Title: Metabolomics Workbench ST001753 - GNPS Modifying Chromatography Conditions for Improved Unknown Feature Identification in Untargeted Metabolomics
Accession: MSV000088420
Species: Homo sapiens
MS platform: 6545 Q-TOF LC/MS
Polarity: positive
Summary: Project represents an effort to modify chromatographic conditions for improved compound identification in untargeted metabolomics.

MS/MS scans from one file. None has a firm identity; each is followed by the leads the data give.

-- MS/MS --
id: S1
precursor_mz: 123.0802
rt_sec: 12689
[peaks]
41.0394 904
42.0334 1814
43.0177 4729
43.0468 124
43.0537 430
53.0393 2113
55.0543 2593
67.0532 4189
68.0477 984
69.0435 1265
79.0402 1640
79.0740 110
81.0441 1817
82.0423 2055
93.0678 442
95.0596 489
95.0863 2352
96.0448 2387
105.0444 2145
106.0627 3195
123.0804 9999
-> Best ion formula, uncertain: C8H11O+.
Ranked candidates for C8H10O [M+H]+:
  2-cyclopent-2-en-1-ylprop-2-enal, C=C(C=O)C1C=CCC1: 0.06
  3,4-dimethylcyclopenta-1,3-diene-1-carbaldehyde, CC1=C(C)CC(C=O)=C1: 0.04
  something else: 0.90
Assigned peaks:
  41.0394 C3H5+ (loss of C5H6O)
  43.0177 C2H3O+ (loss of C6H8)
  43.0537 C3H7+ (loss of C5H4O)
  53.0393 C4H5+ (loss of C4H6O)
  55.0543 C4H7+ (loss of C4H4O)
  67.0532 C5H7+ (loss of C3H4O)
  95.0863 C7H11+ (loss of CO)
  123.0804 C8H11O+ precursor

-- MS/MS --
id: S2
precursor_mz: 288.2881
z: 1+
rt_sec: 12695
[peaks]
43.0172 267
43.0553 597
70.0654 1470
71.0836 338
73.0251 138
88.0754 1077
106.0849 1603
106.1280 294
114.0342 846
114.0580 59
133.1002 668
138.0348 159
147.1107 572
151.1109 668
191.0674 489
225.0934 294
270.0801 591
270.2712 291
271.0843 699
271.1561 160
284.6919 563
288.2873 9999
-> Best ion formula, uncertain: C17H38NO2+.

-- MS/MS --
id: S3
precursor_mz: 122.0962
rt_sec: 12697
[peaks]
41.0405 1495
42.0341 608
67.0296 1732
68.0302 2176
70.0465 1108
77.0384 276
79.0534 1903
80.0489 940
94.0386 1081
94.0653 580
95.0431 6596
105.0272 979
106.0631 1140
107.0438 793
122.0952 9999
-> Ion C8H12N+, likely [M+H]+ of C8H11N; structure open.

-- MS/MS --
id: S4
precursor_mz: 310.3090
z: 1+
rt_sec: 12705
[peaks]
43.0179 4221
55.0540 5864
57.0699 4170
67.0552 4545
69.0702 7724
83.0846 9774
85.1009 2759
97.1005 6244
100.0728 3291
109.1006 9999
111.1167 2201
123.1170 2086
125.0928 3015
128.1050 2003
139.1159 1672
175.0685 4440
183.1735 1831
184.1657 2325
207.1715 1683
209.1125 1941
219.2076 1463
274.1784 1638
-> Tentatively the lipid FA 20:1 amide (C20H39NO, [M+H]+).
Assigned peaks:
  43.0179 C2H3O+
  55.0540 C4H7+
  57.0699 C4H9+
  67.0552 C5H7+
  69.0702 C5H9+
  83.0846 C6H11+
  85.1009 C6H13+
  97.1005 C7H13+
  109.1006 C8H13+
  111.1167 C8H15+ (loss of C12H25NO)
  123.1170 C9H15+ (loss of C11H25NO)
  183.1735 C12H23O+ (loss of C8H17N)

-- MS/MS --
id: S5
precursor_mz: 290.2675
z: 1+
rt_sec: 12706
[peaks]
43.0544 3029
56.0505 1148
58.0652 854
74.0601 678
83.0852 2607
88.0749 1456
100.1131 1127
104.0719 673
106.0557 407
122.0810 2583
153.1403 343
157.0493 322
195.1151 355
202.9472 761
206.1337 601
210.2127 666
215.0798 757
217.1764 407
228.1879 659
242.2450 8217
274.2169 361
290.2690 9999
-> Ion formula C16H36NO3+; adduct and structure open. Likely class: Organonitrogen compounds. This scan alone may not settle the call.
Assigned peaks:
  43.0544 C3H7+
  56.0505 C3H6N+
  58.0652 C3H8N+
  74.0601 C3H8NO+
  83.0852 C6H11+
  88.0749 C4H10NO+
  100.1131 C6H14N+ (loss of C10H22O3)
  104.0719 C4H10NO2+ (loss of C12H26O)
  122.0810 C4H12NO3+ (loss of C12H24)
  290.2690 C16H36NO3+ precursor

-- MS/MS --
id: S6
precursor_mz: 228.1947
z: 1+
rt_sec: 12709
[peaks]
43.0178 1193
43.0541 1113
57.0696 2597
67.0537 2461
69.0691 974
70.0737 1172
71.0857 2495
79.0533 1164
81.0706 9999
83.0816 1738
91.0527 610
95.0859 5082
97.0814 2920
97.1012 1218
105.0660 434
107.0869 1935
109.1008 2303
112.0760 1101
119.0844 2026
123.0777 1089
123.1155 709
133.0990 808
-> Ion C13H26NO2+, likely [M+H]+ of C13H25NO2; structure open.
Assigned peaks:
  43.0178 C2H3O+ (loss of C11H23NO)
  43.0541 C3H7+ (loss of C10H19NO2)
  57.0696 C4H9+ (loss of C9H17NO2)
  67.0537 C5H7+ (loss of C8H19NO2)
  69.0691 C5H9+ (loss of C8H17NO2)
  71.0857 C5H11+ (loss of C8H15NO2)
  79.0533 C6H7+ (loss of C7H19NO2)
  81.0706 C6H9+ (loss of C7H17NO2)
  91.0527 C7H7+ (loss of C6H19NO2)
  95.0859 C7H11+ (loss of C6H15NO2)
  97.1012 C7H13+ (loss of C6H13NO2)
  107.0869 C8H11+ (loss of C5H15NO2)
  109.1008 C8H13+ (loss of C5H13NO2)
  112.0760 C6H10NO+ (loss of C7H16O)
  119.0844 C9H11+ (loss of C4H15NO2)
  123.1155 C9H15+ (loss of C4H11NO2)

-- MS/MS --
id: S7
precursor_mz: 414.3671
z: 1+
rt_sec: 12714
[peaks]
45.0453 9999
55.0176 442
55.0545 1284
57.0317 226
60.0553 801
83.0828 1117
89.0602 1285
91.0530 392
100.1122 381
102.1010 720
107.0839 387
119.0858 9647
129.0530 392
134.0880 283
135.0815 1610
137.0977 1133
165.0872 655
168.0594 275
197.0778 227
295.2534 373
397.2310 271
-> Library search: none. Tentative formulas, best first: C23H48N3O3+, score 0.33. Low-mass fragments fit 119.0858 C9H11+, 102.1010 C4H12N3+, 89.0602 C4H9O2+, 55.0545 C4H7+.

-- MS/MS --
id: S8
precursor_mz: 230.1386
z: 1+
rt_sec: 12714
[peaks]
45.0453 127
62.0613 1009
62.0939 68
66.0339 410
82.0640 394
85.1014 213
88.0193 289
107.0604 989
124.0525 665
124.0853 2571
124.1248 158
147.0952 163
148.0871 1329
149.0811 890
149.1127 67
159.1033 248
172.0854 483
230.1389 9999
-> Best ion formula, uncertain: C12H16N5+.
Assigned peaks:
  66.0339 C4H4N+ (loss of C8H12N4)
  82.0640 C5H8N+ (loss of C7H8N4)
  85.1014 C6H13+ (loss of C6H3N5)
  107.0604 C6H7N2+ (loss of C6H9N3)
  124.0853 C6H10N3+ (loss of C6H6N2)
  148.0871 C8H10N3+ (loss of C4H6N2)
  149.0811 C7H9N4+ (loss of C5H7N)
  172.0854 C10H10N3+ (loss of C2H6N2)
  230.1389 C12H16N5+ precursor

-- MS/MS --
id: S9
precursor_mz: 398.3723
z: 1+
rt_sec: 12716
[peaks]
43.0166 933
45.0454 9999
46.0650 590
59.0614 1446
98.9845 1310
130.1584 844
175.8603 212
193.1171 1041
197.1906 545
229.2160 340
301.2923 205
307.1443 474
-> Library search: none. Tentative formulas, best first: C23H48N3O2+, score 0.46. Low-mass fragments fit 130.1584 C8H20N+, 59.0614 C2H7N2+, 46.0650 C2H8N+, 43.0166 C2H3O+.

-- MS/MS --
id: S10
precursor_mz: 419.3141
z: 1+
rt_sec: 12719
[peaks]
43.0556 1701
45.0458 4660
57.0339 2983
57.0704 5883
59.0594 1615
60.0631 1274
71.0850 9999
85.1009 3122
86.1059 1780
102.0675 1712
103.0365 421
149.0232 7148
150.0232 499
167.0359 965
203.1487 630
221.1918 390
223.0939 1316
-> [M+H]+ of C26H42O4; a weak lead is Diisononyl phthalate, CC(C)CCCCCCOC(=O)c1ccccc1C(=O)OCCCCCCC(C)C or something close to it. Likely class: Benzene and substituted derivatives.
Ranked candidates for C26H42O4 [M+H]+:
  Diisononyl phthalate, CC(C)CCCCCCOC(=O)c1ccccc1C(=O)OCCCCCCC(C)C: 0.65
  Bis(3,5,5-trimethylhexyl) phthalate, CC(CCOC(=O)c1ccccc1C(=O)OCCC(C)CC(C)(C)C)CC(C)(C)C: 0.08
  something else: 0.27
Assigned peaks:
  43.0556 C3H7+
  57.0339 C3H5O+
  57.0704 C4H9+
  71.0850 C5H11+
  85.1009 C6H13+
  149.0232 C8H5O3+

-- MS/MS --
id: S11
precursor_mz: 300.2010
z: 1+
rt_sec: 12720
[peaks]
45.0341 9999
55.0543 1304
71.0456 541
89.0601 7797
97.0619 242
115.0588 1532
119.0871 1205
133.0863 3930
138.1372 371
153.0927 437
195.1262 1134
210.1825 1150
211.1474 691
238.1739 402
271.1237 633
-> [M+NH4]+ of C12H26O7, probably Hexaethylene glycol, OCCOCCOCCOCCOCCOCCO.
Ranked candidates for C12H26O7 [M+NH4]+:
  Hexaethylene glycol, OCCOCCOCCOCCOCCOCCO: 0.87
  something else: 0.13
Assigned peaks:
  45.0341 C2H5O+
  55.0543 C4H7+
  89.0601 C4H9O2+ (*CCOCCO)
  119.0871 C9H11+ (loss of C3H19NO7)
  133.0863 C6H13O3+ (*CCOCCOCCO)

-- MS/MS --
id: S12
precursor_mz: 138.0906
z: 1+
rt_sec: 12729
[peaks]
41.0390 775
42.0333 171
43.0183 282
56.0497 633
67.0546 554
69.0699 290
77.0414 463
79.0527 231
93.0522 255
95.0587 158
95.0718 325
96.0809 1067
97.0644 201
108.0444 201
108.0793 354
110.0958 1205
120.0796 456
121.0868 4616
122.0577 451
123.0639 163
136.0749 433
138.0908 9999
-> Ion C8H12NO+, likely [M+H]+ of C8H11NO; structure open.

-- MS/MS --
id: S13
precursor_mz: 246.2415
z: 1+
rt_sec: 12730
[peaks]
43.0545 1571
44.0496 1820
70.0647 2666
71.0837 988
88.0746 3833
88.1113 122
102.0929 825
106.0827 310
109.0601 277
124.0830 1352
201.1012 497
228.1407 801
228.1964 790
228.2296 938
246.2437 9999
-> Ion formula C14H32NO2+; adduct and structure open.
Ranked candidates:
  Myristic acid, CCCCCCCCCCCCCC(=O)O as [M+NH4]+: 0.30
  2-[decyl(2-hydroxyethyl)amino]ethanol, CCCCCCCCCCN(CCO)CCO as [M+H]+: 0.05
  something else: 0.65
Assigned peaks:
  43.0545 C3H7+
  44.0496 C2H6N+
  70.0647 C4H8N+ (loss of C10H24O2)
  88.0746 C4H10NO+ (loss of C10H22O)
  228.2296 C14H30NO+ (loss of H2O)
  246.2437 C14H32NO2+ precursor

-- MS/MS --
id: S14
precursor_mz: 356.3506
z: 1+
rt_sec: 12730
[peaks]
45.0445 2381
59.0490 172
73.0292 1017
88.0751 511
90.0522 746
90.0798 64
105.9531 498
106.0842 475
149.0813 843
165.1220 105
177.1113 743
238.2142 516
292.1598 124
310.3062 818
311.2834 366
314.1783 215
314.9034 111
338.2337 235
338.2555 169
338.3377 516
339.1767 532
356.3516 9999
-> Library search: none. Formula: undetermined. Low-mass fragments fit 88.0751 C4H10NO+, 73.0292 C3H5O2+, 59.0490 C3H7O+.

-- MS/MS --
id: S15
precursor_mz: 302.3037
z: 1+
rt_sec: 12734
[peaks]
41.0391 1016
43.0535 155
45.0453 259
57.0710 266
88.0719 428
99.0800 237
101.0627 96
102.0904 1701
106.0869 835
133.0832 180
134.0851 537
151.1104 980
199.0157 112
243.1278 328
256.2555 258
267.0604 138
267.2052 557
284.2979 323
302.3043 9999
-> Ion formula C18H40NO2+; adduct and structure open.
Ranked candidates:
  stearic acid, CCCCCCCCCCCCCCCCCC(=O)O as [M+NH4]+: 0.30
  2,2'-(Tetradecylimino)diethanol, CCCCCCCCCCCCCCN(CCO)CCO as [M+H]+: 0.04
  something else: 0.66
Assigned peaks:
  41.0391 C3H5+
  43.0535 C3H7+
  57.0710 C4H9+
  99.0800 C6H11O+
  102.0904 C5H12NO+
  106.0869 C4H12NO2+ (loss of C14H28)
  302.3043 C18H40NO2+ precursor

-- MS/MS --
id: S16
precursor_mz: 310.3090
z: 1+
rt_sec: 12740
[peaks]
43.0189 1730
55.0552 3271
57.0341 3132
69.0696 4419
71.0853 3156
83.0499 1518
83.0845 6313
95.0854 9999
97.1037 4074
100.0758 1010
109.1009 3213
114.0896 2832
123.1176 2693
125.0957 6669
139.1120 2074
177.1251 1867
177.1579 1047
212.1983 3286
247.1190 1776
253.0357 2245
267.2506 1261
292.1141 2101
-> Ion C20H40NO+, likely [M+H]+ of C20H39NO; structure open.
Assigned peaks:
  43.0189 C2H3O+
  55.0552 C4H7+
  57.0341 C3H5O+
  69.0696 C5H9+
  71.0853 C5H11+
  83.0499 C5H7O+
  83.0845 C6H11+
  95.0854 C7H11+
  100.0758 C5H10NO+
  109.1009 C8H13+
  114.0896 C6H12NO+ (loss of C14H28)
  123.1176 C9H15+ (loss of C11H25NO)
  125.0957 C8H13O+ (loss of C12H27N)
  139.1120 C9H15O+ (loss of C11H25N)

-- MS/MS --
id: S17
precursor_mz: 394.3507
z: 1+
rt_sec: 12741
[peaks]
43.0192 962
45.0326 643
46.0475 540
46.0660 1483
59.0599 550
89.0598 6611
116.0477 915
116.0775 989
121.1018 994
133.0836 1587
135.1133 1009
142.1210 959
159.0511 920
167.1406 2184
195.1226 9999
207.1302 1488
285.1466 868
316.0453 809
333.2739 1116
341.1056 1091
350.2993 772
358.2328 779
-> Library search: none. Formula: undetermined. Low-mass fragments fit 121.1018 C9H13+, 89.0598 C4H9O2+, 59.0599 C2H7N2+, 46.0660 C2H8N+, 45.0326 C2H5O+, 43.0192 C2H3O+. Possible markers: 89.0598 (polyethylene glycol unit).

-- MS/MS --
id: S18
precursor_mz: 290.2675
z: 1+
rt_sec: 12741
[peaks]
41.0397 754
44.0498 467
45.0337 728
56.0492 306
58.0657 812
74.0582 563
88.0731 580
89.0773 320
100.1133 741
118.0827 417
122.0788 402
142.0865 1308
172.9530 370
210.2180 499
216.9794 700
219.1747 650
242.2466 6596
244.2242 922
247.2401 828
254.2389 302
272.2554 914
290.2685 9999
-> Best ion formula, uncertain: C16H36NO3+.
Assigned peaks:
  41.0397 C3H5+
  44.0498 C2H6N+
  45.0337 C2H5O+
  56.0492 C3H6N+
  58.0657 C3H8N+
  100.1133 C6H14N+ (loss of C10H22O3)
  242.2466 C15H32NO+ (loss of CH4O2)
  272.2554 C16H34NO2+ (loss of H2O)
  290.2685 C16H36NO3+ precursor

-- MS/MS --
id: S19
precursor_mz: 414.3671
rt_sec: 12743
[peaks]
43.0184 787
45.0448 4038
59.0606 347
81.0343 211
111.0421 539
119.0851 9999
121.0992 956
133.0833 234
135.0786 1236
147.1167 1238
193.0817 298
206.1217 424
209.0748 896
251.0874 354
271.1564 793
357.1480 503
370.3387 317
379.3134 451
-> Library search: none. Tentative formulas, best first: C23H48N3O3+, score 0.13. Low-mass fragments fit 43.0184 C2H3O+.

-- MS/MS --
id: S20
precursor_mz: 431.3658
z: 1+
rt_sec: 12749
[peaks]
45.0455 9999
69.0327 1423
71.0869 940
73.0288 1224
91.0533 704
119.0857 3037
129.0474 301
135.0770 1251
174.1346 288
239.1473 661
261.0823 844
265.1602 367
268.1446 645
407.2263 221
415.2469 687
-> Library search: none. Tentative formulas, best first: C27H47N2O2+, score 0.08. Low-mass fragments fit 119.0857 C9H11+, 73.0288 C3H5O2+, 71.0869 C5H11+.

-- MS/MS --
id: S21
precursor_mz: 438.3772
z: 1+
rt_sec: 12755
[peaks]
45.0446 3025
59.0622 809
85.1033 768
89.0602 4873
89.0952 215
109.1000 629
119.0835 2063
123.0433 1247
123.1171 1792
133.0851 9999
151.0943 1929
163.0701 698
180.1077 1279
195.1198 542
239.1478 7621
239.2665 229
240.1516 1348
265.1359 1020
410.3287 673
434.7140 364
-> Best ion formula, uncertain: C23H52NO6+.
Assigned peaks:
  109.1000 C8H13+
  123.0433 C7H7O2+
  123.1171 C9H15+
  239.1478 C10H23O6+ (loss of C13H29N)

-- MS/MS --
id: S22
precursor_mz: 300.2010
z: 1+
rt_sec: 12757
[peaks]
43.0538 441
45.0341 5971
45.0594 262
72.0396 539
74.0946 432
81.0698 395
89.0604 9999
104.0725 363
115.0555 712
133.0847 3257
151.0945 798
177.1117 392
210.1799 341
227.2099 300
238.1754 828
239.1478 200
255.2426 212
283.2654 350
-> [M+NH4]+ of C12H26O7, probably Hexaethylene glycol, OCCOCCOCCOCCOCCOCCO.
Ranked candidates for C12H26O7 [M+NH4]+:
  Hexaethylene glycol, OCCOCCOCCOCCOCCOCCO: 0.89
  something else: 0.11
Assigned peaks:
  43.0538 C3H7+
  45.0341 C2H5O+
  89.0604 C4H9O2+ (*CCOCCO)
  115.0555 C9H7+ (loss of C3H23NO7)
  133.0847 C6H13O3+ (*CCOCCOCCO)
